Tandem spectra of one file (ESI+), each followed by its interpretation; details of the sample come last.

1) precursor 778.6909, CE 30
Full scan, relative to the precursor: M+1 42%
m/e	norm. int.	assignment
71.085	6	C5H11+
74.096	28	C4H12N+
88.112	100	C5H14N+
184.940	6
197.230	6
217.810	7
231.773	6
480.740	7
695.888	8
746.770	7
Call: Tentative composition C48H92NO6+. This scan alone may not settle the call. (p = 0.76). It comes off at 1353 s.

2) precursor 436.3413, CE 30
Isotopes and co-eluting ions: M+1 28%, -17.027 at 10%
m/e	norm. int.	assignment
57.070	8	C4H9+
71.085	14	C5H11+
149.023	100	C8H5O3+
167.034	13	C8H7O4+
Call: Ion C26H46NO4+, likely [M+NH4]+ of C26H42O4; structure open. (p = 0.93). It comes off at 1353 s.
Chance of each structure for C26H42O4 [M+NH4]+: Dinonyl phthalate, CCCCCCCCCOC(=O)c1ccccc1C(=O)OCCCCCCCCC 11%; Octyl decyl phthalate, CCCCCCCCCCOC(=O)c1ccccc1C(=O)OCCCCCCCC 5%; 1-O-heptyl 2-O-undecyl benzene-1,2-dicarboxylate, CCCCCCCCCCCOC(=O)c1ccccc1C(=O)OCCCCCCC 4%; bis(2-ethylheptyl) benzene-1,2-dicarboxylate, CCCCCC(CC)COC(=O)c1ccccc1C(=O)OCC(CC)CCCCC 3%; none of these 77%

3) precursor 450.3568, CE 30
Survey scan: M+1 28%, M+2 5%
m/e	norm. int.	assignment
60.081	100	C3H10N+
149.023	11	C8H5O3+
Call: Composition C27H48NO4+; not identified further. This scan alone may not settle the call. (p = 0.95). It comes off at 1353 s.

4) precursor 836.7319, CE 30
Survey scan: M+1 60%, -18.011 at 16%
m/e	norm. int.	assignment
67.054	23	C5H7+
81.070	44	C6H9+
95.085	40	C7H11+
97.101	29	C7H13+
109.101	41	C8H13+
123.116	30	C9H15+
137.132	23	C10H17+
547.467	54
549.483	100
565.482	26	C35H65O5+
Call: Tentative composition C51H98NO7+. (p = 0.78). It comes off at 1354 s.

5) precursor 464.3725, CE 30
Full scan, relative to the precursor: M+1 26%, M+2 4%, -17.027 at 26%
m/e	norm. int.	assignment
74.096	100	C4H12N+
Call: Tentative composition C28H50NO4+. (p = 0.78). It comes off at 1355 s.

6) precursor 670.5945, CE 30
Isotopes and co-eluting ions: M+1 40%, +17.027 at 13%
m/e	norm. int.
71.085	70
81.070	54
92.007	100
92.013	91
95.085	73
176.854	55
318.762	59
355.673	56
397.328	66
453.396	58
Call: Composition C40H80NO6+; not identified further. This scan alone may not settle the call. It comes off at 1355 s.

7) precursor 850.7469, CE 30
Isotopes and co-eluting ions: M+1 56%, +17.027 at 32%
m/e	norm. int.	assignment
81.070	60	C6H9+
83.085	34	C6H11+
92.008	52
92.014	34
95.085	49	C7H11+
121.101	33	C9H13+
135.117	39	C10H15+
547.470	36	C35H63O4+
549.481	28
561.488	100
Call: Tentative composition C52H100NO7+. (p = 0.54). It comes off at 1355 s.

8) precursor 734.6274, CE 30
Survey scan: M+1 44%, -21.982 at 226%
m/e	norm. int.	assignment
69.070	51	C5H9+
81.070	49	C6H9+
92.011	81
95.085	51	C7H11+
97.101	52	C7H13+
107.085	41	C8H11+
109.101	53	C8H13+
135.117	49	C10H15+
463.375	100
547.471	59	C35H63O4+
Call: Composition C45H84NO6+; not identified further. (p = 1.00). It comes off at 1356 s.

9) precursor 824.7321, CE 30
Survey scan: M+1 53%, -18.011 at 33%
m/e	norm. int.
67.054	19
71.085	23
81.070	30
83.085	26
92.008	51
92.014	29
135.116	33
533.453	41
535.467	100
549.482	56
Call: Small ions: 135.116 C10H15+, 83.085 C6H11+, 81.070 C6H9+, 71.085 C5H11+, 67.054 C5H7+. It comes off at 1356 s.

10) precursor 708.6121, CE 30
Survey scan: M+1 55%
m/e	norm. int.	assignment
67.054	17	C5H7+
69.070	22	C5H9+
71.049	26	C4H7O+
81.070	26	C6H9+
83.085	20	C6H11+
95.085	29	C7H11+
97.101	21	C7H13+
109.101	18	C8H13+
409.328	100
603.534	21	C39H71O4+
Call: Composition C43H82NO6+; not identified further. (p = 0.99). It comes off at 1357 s.

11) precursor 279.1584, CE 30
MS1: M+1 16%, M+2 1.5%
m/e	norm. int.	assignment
57.070	5	C4H9+
71.085	6	C5H11+
149.023	100	C8H5O3+
Call: [M+H]+ of C16H22O4; best candidate, uncertain: MEHP, CCCCC(CC)COC(=O)c1ccccc1C(=O)O. (p = 0.66). It comes off at 1357 s.
Chance of each structure for C16H22O4 [M+H]+: MEHP, CCCCC(CC)COC(=O)c1ccccc1C(=O)O 66%; Octyl hydrogen phthalate, CCCCCCCCOC(=O)c1ccccc1C(=O)O 4%; none of these 30%

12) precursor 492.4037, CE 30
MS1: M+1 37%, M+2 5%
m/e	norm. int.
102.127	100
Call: Tentative composition C30H54NO4+. (p = 0.81). It comes off at 1357 s.

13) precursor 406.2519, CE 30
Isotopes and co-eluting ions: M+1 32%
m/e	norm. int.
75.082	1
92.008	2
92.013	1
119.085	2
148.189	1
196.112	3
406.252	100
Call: Tentative composition C30H32N+. This scan alone may not settle the call. It comes off at 1357 s.

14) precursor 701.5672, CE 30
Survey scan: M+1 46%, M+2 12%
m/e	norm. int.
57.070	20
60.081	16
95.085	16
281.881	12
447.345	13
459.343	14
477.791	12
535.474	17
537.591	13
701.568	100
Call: Composition C42H78NaO6+; not identified further. This ion alone may not settle the call. It comes off at 1357 s.

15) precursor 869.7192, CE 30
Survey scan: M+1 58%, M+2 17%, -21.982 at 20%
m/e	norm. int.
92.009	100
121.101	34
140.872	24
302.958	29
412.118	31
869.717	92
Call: Tentative composition C53H98NaO7+. This ion alone may not settle the call. It comes off at 1358 s.

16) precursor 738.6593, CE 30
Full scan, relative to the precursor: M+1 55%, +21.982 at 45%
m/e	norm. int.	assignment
57.070	7	C4H9+
60.081	44
74.096	100
92.010	14
225.085	4
341.772	4
396.233	4
404.787	4
Call: Tentative composition C45H88NO6+. (p = 0.72). It comes off at 1358 s.

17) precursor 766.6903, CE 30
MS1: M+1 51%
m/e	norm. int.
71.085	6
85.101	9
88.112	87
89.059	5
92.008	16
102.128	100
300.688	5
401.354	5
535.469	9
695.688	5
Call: Small ions: 102.128 C6H16N+, 89.059 C4H9O2+, 88.112 C5H14N+, 85.101 C6H13+, 71.085 C5H11+. It comes off at 1359 s.

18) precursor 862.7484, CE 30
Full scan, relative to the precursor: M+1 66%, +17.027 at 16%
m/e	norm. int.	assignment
81.070	100	C6H9+
95.085	63	C7H11+
97.101	55	C7H13+
109.101	45	C8H13+
121.101	67	C9H13+
123.117	48	C9H15+
135.116	51	C10H15+
279.230	53	C18H31O2+
549.483	88
591.496	82	C37H67O5+
Call: Tentative composition C53H100NO7+. It comes off at 1359 s.

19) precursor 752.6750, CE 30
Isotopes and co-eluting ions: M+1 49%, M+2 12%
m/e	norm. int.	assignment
74.096	91
88.112	100
92.009	15
102.866	5
106.033	6
267.078	5
369.321	6
436.404	6
562.555	6	C37H72NO2+
Call: Tentative composition C46H90NO6+. (p = 0.76). It comes off at 1359 s.

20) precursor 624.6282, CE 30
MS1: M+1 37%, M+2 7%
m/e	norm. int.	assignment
88.112	54	C5H14N+
92.008	58
222.869	20
284.292	36
290.100	20
311.293	64	C20H39O2+
340.356	100	C22H46NO+
340.720	19
606.617	42	C40H80NO2+ (loss of H2O)
624.630	96	C40H82NO3+ precursor
Call: A weak lead: Cer 40:0;O2, C40H81NO3, [M+H]+. (p = 0.51). It comes off at 1359 s.

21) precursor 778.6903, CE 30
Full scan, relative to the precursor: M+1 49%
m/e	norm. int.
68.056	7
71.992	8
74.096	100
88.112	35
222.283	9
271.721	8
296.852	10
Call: Tentative composition C48H92NO6+. (p = 0.51). It comes off at 1359 s.

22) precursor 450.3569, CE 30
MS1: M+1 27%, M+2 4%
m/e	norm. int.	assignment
60.081	100	C3H10N+
149.023	8	C8H5O3+
Call: Composition C27H48NO4+; not identified further. This scan alone may not settle the call. (p = 0.95). It comes off at 1360 s.

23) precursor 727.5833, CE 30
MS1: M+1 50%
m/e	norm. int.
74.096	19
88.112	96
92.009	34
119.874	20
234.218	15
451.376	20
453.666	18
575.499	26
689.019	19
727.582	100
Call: Composition C44H80NaO6+; not identified further. This ion alone may not settle the call. Some main peaks are unassigned, so the spectrum may be mixed. It comes off at 1361 s.

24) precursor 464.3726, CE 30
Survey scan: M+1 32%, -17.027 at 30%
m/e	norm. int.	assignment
74.096	100	C4H12N+
Call: Tentative composition C28H50NO4+. (p = 0.78). It comes off at 1362 s.

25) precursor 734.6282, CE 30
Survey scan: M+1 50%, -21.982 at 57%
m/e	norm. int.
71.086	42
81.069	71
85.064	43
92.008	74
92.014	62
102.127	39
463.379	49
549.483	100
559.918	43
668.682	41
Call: Tentative composition C45H84NO6+. This scan alone may not settle the call. It comes off at 1363 s.

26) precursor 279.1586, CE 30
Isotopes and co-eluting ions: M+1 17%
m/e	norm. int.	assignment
57.070	5	C4H9+
71.085	6	C5H11+
149.023	100	C8H5O3+
167.034	4	C8H7O4+
Call: [M+H]+ of C16H22O4; best candidate, uncertain: MEHP, CCCCC(CC)COC(=O)c1ccccc1C(=O)O. Likely class: Benzene and substituted derivatives. (p = 0.67). It comes off at 1364 s.
Chance of each structure for C16H22O4 [M+H]+: MEHP, CCCCC(CC)COC(=O)c1ccccc1C(=O)O 67%; Octyl hydrogen phthalate, CCCCCCCCOC(=O)c1ccccc1C(=O)O 4%; none of these 29%

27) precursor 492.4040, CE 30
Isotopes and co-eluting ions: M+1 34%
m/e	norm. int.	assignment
85.101	6	C6H13+
102.127	100
Call: Tentative composition C30H54NO4+. (p = 0.81). It comes off at 1364 s.

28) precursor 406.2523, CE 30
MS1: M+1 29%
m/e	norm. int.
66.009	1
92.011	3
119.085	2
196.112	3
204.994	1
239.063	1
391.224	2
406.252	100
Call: Composition C30H32N+; not identified further. This scan alone may not settle the call. It comes off at 1364 s.

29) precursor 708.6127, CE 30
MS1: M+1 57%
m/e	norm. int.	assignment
57.070	23	C4H9+
69.070	21	C5H9+
71.086	20	C5H11+
85.101	16	C6H13+
88.112	100
95.085	21	C7H11+
121.101	22	C9H13+
407.321	16
409.333	16
435.345	16	C27H47O4+
Call: Tentative composition C43H82NO6+. (p = 0.70). It comes off at 1364 s.

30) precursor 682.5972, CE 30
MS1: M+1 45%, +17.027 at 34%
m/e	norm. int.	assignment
67.054	34	C5H7+
71.049	37	C4H7O+
81.070	37	C6H9+
83.085	38	C6H11+
92.011	79
95.085	46	C7H11+
97.101	34	C7H13+
381.300	55	C23H41O4+
383.312	100
409.330	59	C25H45O4+
Call: Composition C41H80NO6+; not identified further. Likely class: Glycerolipids. (p = 0.99). It comes off at 1365 s.

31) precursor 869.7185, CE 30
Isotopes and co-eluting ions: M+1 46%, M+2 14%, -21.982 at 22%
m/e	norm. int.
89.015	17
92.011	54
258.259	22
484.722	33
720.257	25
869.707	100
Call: Composition C53H98NaO7+; not identified further. This ion alone may not settle the call. It comes off at 1365 s.

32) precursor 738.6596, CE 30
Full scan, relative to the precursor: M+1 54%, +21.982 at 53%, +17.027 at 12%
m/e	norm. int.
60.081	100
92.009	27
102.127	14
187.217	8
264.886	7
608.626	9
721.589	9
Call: Tentative composition C45H88NO6+. This scan alone may not settle the call. (p = 0.71). It comes off at 1366 s.

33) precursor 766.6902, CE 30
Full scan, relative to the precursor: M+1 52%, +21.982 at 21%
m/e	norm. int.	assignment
71.085	8	C5H11+
88.112	100
92.008	4
92.013	4
102.128	8
Call: Tentative composition C47H92NO6+. (p = 0.53). It comes off at 1366 s.

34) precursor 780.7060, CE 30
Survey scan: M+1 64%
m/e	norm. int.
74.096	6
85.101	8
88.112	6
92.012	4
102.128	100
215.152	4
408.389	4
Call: Small ions: 102.128 C6H16N+, 88.112 C5H14N+, 85.101 C6H13+, 74.096 C4H12N+. It comes off at 1366 s.

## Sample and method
Species: Mus musculus
Acquired on: Thermo Q Exactive Orbitrap
Sample metadata: strain: 3T3-L1; treatment: even-chain fatty acid mix (FA 16:0, FA 16:1(9Z)); genotype: wild type; material: differentiated adipocytes (cultured cells); time: 96 h; dose: 100 uM
Data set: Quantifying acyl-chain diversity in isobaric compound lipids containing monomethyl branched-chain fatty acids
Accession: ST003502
